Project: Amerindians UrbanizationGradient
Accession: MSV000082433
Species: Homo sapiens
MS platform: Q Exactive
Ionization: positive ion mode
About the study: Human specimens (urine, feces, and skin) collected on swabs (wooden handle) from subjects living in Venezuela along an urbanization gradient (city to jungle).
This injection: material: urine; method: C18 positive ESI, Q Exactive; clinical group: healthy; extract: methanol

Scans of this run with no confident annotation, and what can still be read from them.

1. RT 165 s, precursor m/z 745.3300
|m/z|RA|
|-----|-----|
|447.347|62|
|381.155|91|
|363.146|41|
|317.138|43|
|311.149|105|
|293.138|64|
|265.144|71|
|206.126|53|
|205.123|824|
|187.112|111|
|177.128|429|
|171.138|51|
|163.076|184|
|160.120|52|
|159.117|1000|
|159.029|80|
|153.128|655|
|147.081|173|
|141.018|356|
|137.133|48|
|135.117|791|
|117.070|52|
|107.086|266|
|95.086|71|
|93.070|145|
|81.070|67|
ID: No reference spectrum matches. Tentative formulas, best first: C35H53O17+, score 0.58. If right, neutral C35H52O17, [M+H]+. Assuming C35H53O17+: fragments: 205.123 C13H17O2+, 159.117 C12H15+, 153.128 C10H17O+, 135.117 C10H15+.

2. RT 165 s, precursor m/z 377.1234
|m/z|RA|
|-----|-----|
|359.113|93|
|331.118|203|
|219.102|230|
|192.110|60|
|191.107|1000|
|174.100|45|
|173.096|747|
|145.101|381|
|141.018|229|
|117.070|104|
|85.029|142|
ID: Peaks explained: 219.102 C13H15O3+, 191.107 C12H15O2+, 173.096 C12H13O+, 145.101 C11H13+. Tentative composition C19H21O8+. Estimated probability 0.80.

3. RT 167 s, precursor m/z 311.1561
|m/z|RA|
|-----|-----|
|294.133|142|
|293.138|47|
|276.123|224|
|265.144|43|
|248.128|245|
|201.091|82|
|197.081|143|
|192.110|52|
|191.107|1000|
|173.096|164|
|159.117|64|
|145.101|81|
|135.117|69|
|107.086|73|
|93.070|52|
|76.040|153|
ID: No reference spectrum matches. No formula scored well. Low-mass fragments fit 145.101 C11H13+, 107.086 C8H11+, 76.040 C2H6NO2+.

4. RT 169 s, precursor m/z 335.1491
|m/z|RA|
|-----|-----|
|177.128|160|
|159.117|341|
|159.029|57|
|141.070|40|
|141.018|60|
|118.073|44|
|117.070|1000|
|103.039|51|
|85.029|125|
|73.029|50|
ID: Peaks explained: 159.117 C12H15+, 117.070 C9H9+. Tentative composition C18H23O6+. Estimated probability 0.51.

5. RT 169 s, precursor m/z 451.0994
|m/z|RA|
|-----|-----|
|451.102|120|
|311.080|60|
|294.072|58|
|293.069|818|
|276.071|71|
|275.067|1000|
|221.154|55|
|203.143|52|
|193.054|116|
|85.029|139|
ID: Likely formula C19H24O10 ([M+K]+, ion C19H24KO10+). This ion alone may not settle the call. Estimated probability 0.79.

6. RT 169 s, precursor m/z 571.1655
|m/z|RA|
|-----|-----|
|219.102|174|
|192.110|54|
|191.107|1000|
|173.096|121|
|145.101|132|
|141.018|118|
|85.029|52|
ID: Assigned ions: 219.102 C13H15O3+, 191.107 C12H15O2+. Tentative composition C25H31O15+. Estimated probability 0.81.

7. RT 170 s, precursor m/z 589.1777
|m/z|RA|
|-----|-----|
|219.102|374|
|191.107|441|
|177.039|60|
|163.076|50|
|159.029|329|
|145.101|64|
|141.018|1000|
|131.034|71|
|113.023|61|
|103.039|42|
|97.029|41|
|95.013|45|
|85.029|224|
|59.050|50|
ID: Assigned ions: 219.102 C13H15O3+, 191.107 C12H15O2+, 141.018 C6H5O4+. Tentative composition C25H33O16+. Estimated probability 0.84.

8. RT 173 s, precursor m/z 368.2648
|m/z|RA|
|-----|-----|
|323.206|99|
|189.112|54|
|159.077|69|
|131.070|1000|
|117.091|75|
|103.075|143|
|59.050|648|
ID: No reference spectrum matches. Tentative formulas, best first: C17H38NO7+, score 0.53. If right, neutral C17H34O7, [M+NH4]+. Assuming C17H38NO7+: fragments: 131.070 C6H11O3+, 103.075 C5H11O2+, 59.050 C3H7O+.

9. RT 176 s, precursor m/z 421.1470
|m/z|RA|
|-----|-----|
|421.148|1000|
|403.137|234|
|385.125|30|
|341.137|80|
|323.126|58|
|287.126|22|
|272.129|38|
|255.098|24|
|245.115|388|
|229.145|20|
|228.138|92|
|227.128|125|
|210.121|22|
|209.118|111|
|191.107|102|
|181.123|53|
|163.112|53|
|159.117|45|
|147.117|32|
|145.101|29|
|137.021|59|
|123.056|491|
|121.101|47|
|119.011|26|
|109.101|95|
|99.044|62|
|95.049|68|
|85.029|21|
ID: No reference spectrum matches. No formula scored well. Precursor loses H2O to 403.137, C6H8O6 to 245.115. Low-mass fragments fit 163.112 C11H15O+, 109.101 C8H13+, 95.049 C6H7O+.

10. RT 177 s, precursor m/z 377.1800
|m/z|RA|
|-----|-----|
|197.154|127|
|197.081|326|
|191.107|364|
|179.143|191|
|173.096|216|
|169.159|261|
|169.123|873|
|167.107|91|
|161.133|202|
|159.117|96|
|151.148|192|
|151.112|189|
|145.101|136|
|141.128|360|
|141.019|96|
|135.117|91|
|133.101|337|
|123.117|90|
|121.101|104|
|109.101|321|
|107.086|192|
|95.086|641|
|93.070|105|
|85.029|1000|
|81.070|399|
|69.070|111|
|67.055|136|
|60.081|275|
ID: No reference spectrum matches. No formula scored well. Low-mass fragments fit 95.086 C7H11+, 85.029 C4H5O2+, 81.070 C6H9+.

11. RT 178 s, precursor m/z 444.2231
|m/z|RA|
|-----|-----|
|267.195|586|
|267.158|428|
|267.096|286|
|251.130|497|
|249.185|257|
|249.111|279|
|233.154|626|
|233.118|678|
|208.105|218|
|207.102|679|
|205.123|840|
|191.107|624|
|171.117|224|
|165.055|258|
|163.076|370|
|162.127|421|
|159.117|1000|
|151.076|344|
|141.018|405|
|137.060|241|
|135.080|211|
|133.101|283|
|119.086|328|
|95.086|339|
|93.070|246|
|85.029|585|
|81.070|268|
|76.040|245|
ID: Assigned ions: 205.123 C13H17O2+, 159.117 C12H15+. Tentative composition C21H34NO9+. Estimated probability 0.61.

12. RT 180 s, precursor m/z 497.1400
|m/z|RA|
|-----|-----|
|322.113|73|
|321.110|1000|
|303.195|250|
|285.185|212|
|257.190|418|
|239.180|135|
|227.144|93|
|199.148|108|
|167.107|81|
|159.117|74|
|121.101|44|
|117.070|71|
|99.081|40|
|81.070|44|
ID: Likely formula C24H26O10 ([M+Na]+, ion C24H26NaO10+). A better scan would help confirm this. Estimated probability 0.73.

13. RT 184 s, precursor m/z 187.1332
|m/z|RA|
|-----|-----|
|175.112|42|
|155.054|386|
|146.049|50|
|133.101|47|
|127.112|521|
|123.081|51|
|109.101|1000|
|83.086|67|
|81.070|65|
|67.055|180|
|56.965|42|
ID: Fragments: 127.112 C8H15O+, 109.101 C8H13+. Likely formula C10H18O3 ([M+H]+, ion C10H19O3+). Estimated probability 0.82.

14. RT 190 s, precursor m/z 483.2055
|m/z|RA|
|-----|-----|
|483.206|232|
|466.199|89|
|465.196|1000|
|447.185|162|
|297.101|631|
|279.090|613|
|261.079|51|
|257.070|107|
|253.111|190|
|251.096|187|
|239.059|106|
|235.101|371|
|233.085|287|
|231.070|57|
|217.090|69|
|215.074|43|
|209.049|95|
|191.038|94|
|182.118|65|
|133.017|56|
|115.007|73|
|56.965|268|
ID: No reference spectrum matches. Tentative formulas, best first: C25H31N4O4S+, score 0.16. Precursor loses H2O to 465.196, 2 H2O to 447.185.

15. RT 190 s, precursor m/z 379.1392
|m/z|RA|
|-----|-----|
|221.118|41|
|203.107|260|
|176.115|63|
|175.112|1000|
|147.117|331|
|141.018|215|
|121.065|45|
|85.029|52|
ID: Tentative composition C19H23O8+. This ion alone may not settle the call. Estimated probability 0.79.
